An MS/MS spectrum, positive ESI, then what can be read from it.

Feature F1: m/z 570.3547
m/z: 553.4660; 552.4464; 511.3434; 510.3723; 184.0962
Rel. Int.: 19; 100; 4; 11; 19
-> Composition C30H53NO7P+; not identified further. This scan alone may not settle the call. Much of the strong signal is not assigned to this ion. RT = 440 s

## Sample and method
Mass spectrometer: LTQ Velos ETD
Method: LC-MS/MS lipidomics positive mode
Run type: pooled QC
Dataset: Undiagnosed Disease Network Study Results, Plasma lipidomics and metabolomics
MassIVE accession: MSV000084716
